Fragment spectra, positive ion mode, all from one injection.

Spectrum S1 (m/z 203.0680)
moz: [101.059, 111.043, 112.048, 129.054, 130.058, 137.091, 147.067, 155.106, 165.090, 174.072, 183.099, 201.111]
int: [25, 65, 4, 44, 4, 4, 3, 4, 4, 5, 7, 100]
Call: Ion C10H12NaO3+, likely [M+Na]+ of C10H12O3; structure open. This ion alone may not settle the call. Estimated probability 0.77. RT = 3.4 min.
Annotated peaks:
- 129.054 C6H9O3+
- 111.043 C6H7O2+
- 101.059 C5H9O2+

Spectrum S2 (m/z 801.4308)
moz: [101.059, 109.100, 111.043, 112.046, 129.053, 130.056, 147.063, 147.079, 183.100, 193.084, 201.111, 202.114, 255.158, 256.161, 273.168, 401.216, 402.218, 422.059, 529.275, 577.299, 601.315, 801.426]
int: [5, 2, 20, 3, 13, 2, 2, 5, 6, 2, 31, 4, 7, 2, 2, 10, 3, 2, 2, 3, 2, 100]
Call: Best ion formula, uncertain: C40H65O16+. Estimated probability 0.82. RT = 6.8 min.
Annotated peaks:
- 601.315 C30H49O12+
- 401.216 C20H33O8+
- 273.168 C14H25O5+
- 255.158 C14H23O4+
- 201.111 C10H17O4+
- 193.084 C11H13O3+
- 183.100 C10H15O3+
- 147.079 C10H11O+
- 147.063 C6H11O4+
- 129.053 C6H9O3+
- 111.043 C6H7O2+
- 109.100 C8H13+
- 101.059 C5H9O2+
Candidates, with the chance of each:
- (AA-BD)2 cylic, O=C1CCCCC(=O)OCCCCOC(=O)CCCCC(=O)OCCCCO1 as [2M+H]+ 0.17
- O=C1CCCCC(=O)OCCCCOC(=O)CCCCC(=O)OCCCCOC(=O)CCCCC(=O)OCCCCOC(=O)CCCCC(=O)OCCCCO1 as [M+H]+ 0.11
- CC1COC(=O)CCCCC(=O)OCC(C)COC(=O)CCCCC(=O)OC1 as [2M+H]+ (in silico) 0.03
- CC1OC(=O)CCCCC(=O)OC(C)C(C)OC(=O)CCCCC(=O)OC1C as [2M+H]+ (in silico) 0.03
- something else 0.66

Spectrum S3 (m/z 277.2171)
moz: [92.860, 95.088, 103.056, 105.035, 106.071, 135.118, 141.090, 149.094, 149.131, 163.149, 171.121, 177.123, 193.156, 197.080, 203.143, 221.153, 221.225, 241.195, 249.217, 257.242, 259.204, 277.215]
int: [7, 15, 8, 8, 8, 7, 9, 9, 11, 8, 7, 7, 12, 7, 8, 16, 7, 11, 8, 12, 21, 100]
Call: Best ion formula, uncertain: C18H29O2+. RT = 4.1 min

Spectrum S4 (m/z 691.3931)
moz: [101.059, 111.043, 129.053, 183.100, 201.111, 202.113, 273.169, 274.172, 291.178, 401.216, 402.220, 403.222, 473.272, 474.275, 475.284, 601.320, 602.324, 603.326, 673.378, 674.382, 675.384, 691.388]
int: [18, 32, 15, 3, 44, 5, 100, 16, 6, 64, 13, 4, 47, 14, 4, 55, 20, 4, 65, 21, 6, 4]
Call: Ion C34H59O14+, likely [M+H]+ of C34H58O14; structure open. Estimated probability 0.75. RT = 5.5 min.
Annotated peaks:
- 691.388 C34H59O14+ precursor
- 673.378 C34H57O13+
- 601.320 C30H49O12+
- 475.284 C24H43O9+
- 473.272 C24H41O9+
- 401.216 C20H33O8+
- 291.178 C14H27O6+
- 273.169 C14H25O5+
- 201.111 C10H17O4+
- 129.053 C6H9O3+
- 111.043 C6H7O2+
- 101.059 C5H9O2+

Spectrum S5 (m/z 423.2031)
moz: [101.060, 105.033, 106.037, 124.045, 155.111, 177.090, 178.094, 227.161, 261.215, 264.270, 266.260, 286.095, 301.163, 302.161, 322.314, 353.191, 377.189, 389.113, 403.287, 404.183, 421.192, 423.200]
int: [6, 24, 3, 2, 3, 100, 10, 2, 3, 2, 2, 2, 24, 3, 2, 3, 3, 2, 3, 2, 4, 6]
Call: Best ion formula, uncertain: C22H31O8+. This ion alone may not settle the call. Estimated probability 0.67. RT = 5.9 min.
Annotated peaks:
- 301.163 C15H25O6+
- 177.090 C11H13O2+
- 105.033 C7H5O+
- 101.060 C5H9O2+

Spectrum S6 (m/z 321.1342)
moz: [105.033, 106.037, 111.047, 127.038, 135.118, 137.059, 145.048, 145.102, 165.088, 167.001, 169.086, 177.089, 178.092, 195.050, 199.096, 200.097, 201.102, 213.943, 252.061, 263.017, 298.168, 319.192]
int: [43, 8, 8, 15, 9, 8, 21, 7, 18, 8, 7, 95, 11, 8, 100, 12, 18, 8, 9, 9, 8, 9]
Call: Best ion formula, uncertain: C17H21O6+. Estimated probability 0.66. RT = 4.7 min.
Annotated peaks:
- 199.096 C10H15O4+
- 177.089 C11H13O2+
- 169.086 C9H13O3+
- 145.102 C11H13+
- 145.048 C6H9O4+
- 137.059 C8H9O2+
- 127.038 C6H7O3+
- 105.033 C7H5O+

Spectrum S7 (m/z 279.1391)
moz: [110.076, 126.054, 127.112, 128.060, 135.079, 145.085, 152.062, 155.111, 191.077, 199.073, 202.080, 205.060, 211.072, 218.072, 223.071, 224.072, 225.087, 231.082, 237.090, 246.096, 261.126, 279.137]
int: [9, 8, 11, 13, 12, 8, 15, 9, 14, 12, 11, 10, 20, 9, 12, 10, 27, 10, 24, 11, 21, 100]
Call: Best ion formula, uncertain: C19H19O2+. This scan alone may not settle the call. RT = 3.8 min

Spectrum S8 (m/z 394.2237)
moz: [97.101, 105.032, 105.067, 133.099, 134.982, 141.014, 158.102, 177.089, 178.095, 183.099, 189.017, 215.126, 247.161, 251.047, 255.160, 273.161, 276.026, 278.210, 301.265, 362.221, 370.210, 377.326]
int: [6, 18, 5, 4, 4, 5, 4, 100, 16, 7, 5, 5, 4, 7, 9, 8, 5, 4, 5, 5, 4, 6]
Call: Ion C21H32NO6+, likely [M+NH4]+ of C21H28O6; structure open. This scan alone may not settle the call. Estimated probability 0.87. RT = 6.3 min.
Annotated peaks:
- 278.210 C17H28NO2+
- 255.160 C14H23O4+
- 215.126 C11H19O4+
- 183.099 C10H15O3+
- 177.089 C11H13O2+
- 133.099 C10H13+
- 105.067 C8H9+
- 105.032 C7H5O+
- 97.101 C7H13+

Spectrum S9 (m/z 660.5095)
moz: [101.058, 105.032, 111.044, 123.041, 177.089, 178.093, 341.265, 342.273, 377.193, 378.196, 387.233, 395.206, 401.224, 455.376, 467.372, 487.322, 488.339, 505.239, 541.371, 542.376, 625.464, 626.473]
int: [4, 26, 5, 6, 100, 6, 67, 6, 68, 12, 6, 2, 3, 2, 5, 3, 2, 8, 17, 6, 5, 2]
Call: Best ion formula, uncertain: C36H70NO9+. This scan alone may not settle the call. Estimated probability 0.65. RT = 8.4 min.
Annotated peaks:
- 625.464 C36H65O8+
- 467.372 C28H51O5+
- 387.233 C20H35O7+
- 341.265 C20H37O4+
- 177.089 C11H13O2+
- 111.044 C6H7O2+
- 105.032 C7H5O+

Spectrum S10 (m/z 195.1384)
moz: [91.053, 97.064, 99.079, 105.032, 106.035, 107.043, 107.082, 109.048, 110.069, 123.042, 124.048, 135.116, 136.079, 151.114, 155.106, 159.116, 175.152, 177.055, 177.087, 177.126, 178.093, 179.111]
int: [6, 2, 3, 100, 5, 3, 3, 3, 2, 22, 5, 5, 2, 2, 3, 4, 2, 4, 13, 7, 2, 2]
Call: Ion C12H19O2+, likely [M+H]+ of C12H18O2; structure open. Estimated probability 0.77. RT = 4.4 min.
Annotated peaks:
- 177.126 C12H17O+
- 135.116 C10H15+
- 123.042 C7H7O2+
- 105.032 C7H5O+
- 91.053 C7H7+
Candidates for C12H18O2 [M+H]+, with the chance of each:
- C=C(C)C1CC=C(C)C(OC(C)=O)C1 0.04
- Sedanolide, CCCCC1OC(=O)C2=CCCCC21 0.04
- 4-hexylbenzene-1,2-diol, CCCCCCc1ccc(O)c(O)c1 0.04
- something else 0.88

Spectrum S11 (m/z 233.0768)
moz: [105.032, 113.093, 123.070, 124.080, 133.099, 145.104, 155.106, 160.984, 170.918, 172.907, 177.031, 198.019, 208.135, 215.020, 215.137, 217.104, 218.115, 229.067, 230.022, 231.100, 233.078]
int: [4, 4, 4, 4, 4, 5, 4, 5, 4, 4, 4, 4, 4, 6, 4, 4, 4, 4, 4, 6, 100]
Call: The ion is C11H14NaO4+. This ion alone may not settle the call. RT = 3.3 min

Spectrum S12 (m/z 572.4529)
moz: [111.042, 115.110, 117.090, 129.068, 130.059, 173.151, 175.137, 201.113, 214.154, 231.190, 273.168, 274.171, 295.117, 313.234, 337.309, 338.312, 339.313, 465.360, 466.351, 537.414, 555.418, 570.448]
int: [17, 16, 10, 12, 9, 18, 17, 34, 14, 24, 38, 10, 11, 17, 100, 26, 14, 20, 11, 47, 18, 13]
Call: The ion is C32H62NO7+. This scan alone may not settle the call. Estimated probability 0.93. RT = 8.7 min.
Annotated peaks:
- 555.418 C32H59O7+
- 537.414 C32H57O6+
- 337.309 C22H41O2+
- 313.234 C18H33O4+
- 273.168 C14H25O5+
- 201.113 C10H17O4+
- 173.151 C10H21O2+
- 129.068 C10H9+
- 117.090 C6H13O2+
- 115.110 C7H15O+
- 111.042 C6H7O2+

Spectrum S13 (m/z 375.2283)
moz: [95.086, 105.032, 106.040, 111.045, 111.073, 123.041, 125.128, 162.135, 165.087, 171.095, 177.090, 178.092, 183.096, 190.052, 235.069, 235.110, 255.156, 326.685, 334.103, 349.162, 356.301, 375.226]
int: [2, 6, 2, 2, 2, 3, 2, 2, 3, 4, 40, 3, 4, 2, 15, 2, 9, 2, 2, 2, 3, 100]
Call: Best ion formula, uncertain: C21H31N2O4+. Estimated probability 0.51. RT = 6.3 min.
Annotated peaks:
- 375.226 C21H31N2O4+ precursor
- 255.156 C14H23O4+
- 235.069 C11H11N2O4+
- 177.090 C11H13O2+
- 165.087 C5H13N2O4+
- 123.041 C2H7N2O4+
- 111.045 C6H7O2+
- 105.032 C7H5O+
- 95.086 C7H11+

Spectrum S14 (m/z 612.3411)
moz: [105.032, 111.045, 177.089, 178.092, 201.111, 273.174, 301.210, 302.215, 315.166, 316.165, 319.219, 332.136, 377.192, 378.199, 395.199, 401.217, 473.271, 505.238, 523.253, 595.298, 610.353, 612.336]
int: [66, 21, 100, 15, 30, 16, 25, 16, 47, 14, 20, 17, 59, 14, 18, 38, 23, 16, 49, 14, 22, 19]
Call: Best ion formula, uncertain: C31H50NO11+. This scan alone may not settle the call. Estimated probability 0.76. RT = 6.0 min.
Annotated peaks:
- 612.336 C31H50NO11+ precursor
- 523.253 C27H39O10+
- 473.271 C24H41O9+
- 401.217 C20H33O8+
- 377.192 C21H29O6+
- 332.136 C14H22NO8+
- 201.111 C10H17O4+
- 177.089 C11H13O2+
- 111.045 C6H7O2+
- 105.032 C7H5O+

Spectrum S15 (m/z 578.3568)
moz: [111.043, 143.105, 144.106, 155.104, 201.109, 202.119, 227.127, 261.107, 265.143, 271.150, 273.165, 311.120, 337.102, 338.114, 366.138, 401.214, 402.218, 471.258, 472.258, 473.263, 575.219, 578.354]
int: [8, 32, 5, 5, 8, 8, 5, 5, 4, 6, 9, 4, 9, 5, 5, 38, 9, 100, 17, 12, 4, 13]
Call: Ion C28H52NO11+, likely [M+NH4]+ of C28H48O11; structure open. Much of the strong signal is not assigned to this ion. RT = 5.5 min

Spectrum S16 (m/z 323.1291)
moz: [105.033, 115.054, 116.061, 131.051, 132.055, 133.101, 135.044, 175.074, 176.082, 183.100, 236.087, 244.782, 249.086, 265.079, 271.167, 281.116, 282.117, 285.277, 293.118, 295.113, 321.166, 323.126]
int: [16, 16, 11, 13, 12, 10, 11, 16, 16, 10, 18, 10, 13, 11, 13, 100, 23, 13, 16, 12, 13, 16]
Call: Best ion formula, uncertain: C20H19O4+. This scan alone may not settle the call. Estimated probability 0.81. RT = 4.0 min.
Annotated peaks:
- 323.126 C20H19O4+ precursor
- 293.118 C19H17O3+
- 281.116 C18H17O3+
- 175.074 C11H11O2+
- 135.044 C8H7O2+
- 133.101 C10H13+
- 115.054 C9H7+
- 105.033 C7H5O+

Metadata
Organism: Homo sapiens
Mass spectrometer: maXis
This injection: material: skin swab
Title: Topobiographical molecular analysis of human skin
